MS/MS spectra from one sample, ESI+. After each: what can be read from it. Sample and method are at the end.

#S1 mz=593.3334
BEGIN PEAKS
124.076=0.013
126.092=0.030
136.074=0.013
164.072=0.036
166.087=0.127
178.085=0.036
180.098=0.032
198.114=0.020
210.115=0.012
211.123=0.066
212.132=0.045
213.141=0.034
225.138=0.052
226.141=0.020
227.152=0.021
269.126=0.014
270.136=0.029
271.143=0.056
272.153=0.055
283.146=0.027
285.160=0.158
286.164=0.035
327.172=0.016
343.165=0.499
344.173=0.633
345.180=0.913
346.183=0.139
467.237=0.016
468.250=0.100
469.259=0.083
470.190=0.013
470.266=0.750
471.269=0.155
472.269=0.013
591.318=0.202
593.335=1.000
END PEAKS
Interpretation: Ion C33H45N4O6+, likely [M+H]+ of C33H44N4O6; structure open. Class: Tetrapyrroles and derivatives. RT = 3.5 min.
Annotated peaks: 166.087: C9H12NO2+; 211.123: C14H15N2+; 225.138: C15H17N2+; 271.143: C16H19N2O2+; 285.160: C17H21N2O2+; 343.165: C19H23N2O4+; 344.173: C19H24N2O4+•; 345.180: C19H25N2O4+; 469.259: C28H37O6+; 593.335: precursor
Possible structures for C33H44N4O6 [M+H]+ (probability): CCC1=C(C)C(=O)NC1CC1=NC(=Cc2[nH]c(CC3NC(=O)C(CC)C3C)c(C)c2CCC(=O)O)C(CCC(=O)O)=C1C (in silico) (12%); CCC=C(C)C(Cc1[nH]c(C=C2N=C(CC3NC(=O)C(C)=C3CC)C(C)=C2CCC(=O)O)c(CCC(=O)O)c1C)NC=O (4%); none of these (84%)

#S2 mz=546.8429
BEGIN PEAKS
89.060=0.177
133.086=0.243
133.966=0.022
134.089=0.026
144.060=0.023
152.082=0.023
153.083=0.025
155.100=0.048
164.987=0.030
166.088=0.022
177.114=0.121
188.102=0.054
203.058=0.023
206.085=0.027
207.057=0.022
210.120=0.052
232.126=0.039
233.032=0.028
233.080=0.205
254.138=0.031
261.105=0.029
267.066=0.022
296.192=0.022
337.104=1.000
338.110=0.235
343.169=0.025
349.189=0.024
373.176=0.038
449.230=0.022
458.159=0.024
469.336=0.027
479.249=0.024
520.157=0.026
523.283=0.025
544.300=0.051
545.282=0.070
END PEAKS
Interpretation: Low-mass fragments fit 133.086 C6H13O3+, 89.060 C4H9O2+. Possible markers: 133.086 (polyethylene glycol unit), 89.060 (polyethylene glycol unit). Formula: undetermined. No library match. RT = 3.4 min

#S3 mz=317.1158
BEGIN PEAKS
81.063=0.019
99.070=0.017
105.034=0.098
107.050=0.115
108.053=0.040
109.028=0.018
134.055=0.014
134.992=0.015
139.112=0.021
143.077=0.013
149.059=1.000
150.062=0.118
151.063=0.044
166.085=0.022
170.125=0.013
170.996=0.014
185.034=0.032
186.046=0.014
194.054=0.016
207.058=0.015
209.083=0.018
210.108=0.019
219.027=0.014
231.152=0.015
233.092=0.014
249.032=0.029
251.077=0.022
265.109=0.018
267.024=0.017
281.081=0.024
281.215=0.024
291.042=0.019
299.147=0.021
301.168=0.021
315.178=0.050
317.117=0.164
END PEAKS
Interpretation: Ion C15H22ClO5+, likely [M+H]+ of C15H21ClO5; structure open. This scan alone may not settle the call. RT = 3.5 min.
Annotated peaks: 105.034: C7H5O+; 107.050: C7H7O+; 149.059: C9H9O2+; 317.117: precursor
Possible structures for C15H21ClO5 [M+H]+ (probability): 2-[2-[2-(2-chloroethoxy)ethoxy]ethoxy]ethyl benzoate, O=C(OCCOCCOCCOCCCl)c1ccccc1 (in silico) (10%); none of these (90%)

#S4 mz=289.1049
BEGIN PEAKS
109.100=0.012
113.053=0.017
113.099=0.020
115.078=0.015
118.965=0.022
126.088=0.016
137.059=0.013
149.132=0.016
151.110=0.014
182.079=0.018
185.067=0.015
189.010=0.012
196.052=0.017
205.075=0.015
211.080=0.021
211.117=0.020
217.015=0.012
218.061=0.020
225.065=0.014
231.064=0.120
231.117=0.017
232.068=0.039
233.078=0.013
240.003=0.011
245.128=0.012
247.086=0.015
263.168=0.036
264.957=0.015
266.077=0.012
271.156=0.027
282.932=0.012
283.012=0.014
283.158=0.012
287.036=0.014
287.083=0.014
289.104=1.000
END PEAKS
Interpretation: Tentative composition C14H18NaO5+. This scan alone may not settle the call. RT = 3.4 min

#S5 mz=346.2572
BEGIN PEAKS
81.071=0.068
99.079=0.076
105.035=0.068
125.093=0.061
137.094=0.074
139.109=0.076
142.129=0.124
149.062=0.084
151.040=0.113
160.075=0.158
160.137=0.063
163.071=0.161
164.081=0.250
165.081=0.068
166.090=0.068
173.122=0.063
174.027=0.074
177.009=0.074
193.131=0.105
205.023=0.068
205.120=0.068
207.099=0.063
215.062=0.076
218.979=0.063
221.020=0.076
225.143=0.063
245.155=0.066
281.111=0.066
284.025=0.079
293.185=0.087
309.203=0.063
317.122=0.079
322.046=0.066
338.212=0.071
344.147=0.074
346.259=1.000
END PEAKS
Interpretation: Tentative composition C18H36NO5+. This scan alone may not settle the call. RT = 3.5 min

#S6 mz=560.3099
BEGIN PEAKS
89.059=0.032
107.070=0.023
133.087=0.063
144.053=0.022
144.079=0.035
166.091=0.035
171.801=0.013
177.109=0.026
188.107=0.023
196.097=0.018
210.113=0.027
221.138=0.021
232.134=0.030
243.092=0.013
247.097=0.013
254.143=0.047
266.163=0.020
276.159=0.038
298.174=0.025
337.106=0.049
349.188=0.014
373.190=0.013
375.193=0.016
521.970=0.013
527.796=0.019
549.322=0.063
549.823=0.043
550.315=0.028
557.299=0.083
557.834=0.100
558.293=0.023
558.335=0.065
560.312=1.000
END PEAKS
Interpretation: Low-mass fragments fit 107.070 C4H11O3+, 89.059 C4H9O2+. Possible markers: 89.059 (polyethylene glycol unit). Formula: undetermined. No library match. RT = 3.4 min

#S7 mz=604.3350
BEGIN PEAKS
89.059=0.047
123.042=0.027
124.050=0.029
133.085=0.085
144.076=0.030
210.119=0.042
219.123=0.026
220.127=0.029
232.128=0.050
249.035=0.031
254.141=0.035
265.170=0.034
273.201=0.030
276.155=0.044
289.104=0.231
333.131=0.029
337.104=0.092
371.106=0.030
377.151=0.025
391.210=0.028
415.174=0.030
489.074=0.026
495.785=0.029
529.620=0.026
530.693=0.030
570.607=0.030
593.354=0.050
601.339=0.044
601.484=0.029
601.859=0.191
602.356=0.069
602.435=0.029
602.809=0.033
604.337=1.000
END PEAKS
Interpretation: Low-mass fragments fit 144.076 C5H10N3O2+, 124.050 C5H6N3O+, 89.059 C4H9O2+. Possible markers: 89.059 (polyethylene glycol unit). Formula: undetermined. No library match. RT = 3.4 min

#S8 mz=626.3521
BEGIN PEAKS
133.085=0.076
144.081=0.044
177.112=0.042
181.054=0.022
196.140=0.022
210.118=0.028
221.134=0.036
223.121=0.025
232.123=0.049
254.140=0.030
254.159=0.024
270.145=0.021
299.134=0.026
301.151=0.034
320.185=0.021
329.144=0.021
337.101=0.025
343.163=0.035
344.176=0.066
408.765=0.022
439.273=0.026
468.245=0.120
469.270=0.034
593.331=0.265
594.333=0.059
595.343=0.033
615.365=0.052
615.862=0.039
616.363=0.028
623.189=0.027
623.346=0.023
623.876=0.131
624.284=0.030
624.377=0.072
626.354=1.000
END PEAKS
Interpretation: Tentative composition C30H53NNaO11+. This ion alone may not settle the call. RT = 3.5 min

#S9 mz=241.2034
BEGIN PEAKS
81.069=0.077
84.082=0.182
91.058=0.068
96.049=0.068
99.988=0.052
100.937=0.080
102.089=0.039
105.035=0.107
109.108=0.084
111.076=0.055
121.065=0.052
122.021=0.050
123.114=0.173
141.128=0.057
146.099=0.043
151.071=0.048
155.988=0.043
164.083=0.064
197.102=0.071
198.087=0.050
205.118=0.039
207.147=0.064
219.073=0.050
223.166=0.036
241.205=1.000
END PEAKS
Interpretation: Formula: undetermined. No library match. RT = 3.4 min

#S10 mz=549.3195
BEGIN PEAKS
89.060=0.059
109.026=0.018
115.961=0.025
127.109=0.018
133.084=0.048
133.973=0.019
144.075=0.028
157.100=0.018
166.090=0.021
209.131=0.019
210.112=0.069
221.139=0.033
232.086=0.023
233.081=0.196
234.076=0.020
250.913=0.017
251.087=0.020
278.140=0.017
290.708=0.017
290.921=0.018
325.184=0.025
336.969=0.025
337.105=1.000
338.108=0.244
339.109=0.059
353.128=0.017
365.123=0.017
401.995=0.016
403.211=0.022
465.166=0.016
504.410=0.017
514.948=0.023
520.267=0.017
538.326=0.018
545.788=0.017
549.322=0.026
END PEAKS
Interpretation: Low-mass fragments fit 89.060 C4H9O2+. Ranked ion formulas (unconfirmed): C26H49N2O8S+, score 0.09. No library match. RT = 3.4 min

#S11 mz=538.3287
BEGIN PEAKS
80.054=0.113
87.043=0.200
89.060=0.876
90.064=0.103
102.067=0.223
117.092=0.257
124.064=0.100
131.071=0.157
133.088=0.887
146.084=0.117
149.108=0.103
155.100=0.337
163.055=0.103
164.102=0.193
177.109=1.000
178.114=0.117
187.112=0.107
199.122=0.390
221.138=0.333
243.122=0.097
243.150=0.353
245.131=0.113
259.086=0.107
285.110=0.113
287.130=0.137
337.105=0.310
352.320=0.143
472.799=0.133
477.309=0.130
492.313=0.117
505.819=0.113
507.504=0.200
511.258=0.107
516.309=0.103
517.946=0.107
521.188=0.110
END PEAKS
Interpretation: Low-mass fragments fit 117.092 C6H13O2+, 89.060 C4H9O2+, 87.043 C4H7O2+. Possible markers: 89.060 (polyethylene glycol unit). Formula: undetermined. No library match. RT = 3.4 min

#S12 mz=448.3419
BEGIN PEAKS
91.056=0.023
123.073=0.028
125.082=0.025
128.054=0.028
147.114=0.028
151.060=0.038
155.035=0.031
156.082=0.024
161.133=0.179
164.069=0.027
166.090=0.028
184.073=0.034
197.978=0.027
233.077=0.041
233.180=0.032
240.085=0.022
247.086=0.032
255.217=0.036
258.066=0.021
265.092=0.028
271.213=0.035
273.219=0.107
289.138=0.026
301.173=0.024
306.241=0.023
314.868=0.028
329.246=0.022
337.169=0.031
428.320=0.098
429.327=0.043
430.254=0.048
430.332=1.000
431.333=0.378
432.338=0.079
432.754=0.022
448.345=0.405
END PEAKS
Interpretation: Composition C27H46NO4+; not identified further. Class: Steroids and steroid derivatives. This scan alone may not settle the call. RT = 3.4 min.
Annotated peaks: 161.133: C12H17+; 430.332: C27H44NO3+ loss of H2O; 448.345: precursor

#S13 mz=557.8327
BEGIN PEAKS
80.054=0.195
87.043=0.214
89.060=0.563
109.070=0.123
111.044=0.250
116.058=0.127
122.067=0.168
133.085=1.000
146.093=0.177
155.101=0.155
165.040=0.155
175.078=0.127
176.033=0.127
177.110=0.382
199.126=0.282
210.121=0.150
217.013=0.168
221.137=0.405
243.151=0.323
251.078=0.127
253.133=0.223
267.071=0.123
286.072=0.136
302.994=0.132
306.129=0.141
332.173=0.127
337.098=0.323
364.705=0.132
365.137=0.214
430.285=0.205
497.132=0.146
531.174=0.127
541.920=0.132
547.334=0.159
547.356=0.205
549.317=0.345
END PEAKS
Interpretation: Low-mass fragments fit 89.060 C4H9O2+, 87.043 C4H7O2+. Possible markers: 89.060 (polyethylene glycol unit). Formula: undetermined. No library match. RT = 3.4 min

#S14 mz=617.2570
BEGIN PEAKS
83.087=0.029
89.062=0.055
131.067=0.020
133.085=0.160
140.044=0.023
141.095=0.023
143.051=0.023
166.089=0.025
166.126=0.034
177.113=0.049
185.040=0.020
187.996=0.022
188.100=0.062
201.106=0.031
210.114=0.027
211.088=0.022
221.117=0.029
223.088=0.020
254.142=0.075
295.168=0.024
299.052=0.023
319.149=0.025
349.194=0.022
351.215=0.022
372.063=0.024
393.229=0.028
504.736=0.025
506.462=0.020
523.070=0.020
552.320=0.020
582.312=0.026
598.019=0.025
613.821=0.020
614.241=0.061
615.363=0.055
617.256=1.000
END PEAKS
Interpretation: Tentative composition C30H42NaO12+. This scan alone may not settle the call. RT = 3.5 min

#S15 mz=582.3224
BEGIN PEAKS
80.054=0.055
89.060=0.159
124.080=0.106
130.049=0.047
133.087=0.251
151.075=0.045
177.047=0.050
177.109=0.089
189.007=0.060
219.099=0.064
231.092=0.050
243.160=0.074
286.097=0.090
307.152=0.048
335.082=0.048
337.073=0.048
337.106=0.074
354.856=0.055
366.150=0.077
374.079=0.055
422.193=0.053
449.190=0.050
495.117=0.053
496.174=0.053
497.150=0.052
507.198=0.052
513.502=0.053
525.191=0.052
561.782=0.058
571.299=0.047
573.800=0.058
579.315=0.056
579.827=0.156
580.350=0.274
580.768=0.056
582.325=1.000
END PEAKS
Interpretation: Tentative composition C28H49NNaO10+. This ion alone may not settle the call. RT = 3.4 min

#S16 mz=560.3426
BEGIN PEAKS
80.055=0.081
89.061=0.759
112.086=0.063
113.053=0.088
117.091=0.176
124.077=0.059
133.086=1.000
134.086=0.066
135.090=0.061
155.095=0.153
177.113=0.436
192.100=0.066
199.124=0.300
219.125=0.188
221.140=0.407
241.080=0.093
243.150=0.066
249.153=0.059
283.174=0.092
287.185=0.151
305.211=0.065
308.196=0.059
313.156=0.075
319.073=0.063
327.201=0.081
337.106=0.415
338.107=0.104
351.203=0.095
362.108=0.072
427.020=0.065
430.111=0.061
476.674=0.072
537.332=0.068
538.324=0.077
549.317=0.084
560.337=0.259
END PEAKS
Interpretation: Tentative composition C28H50NO10+. This scan alone may not settle the call. RT = 3.4 min

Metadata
Organism or sample type: Homo sapiens
Instrument: maXis
Material: feces
Project: Danone fermentation study
Keywords: fecal, fermentation, fermented foods
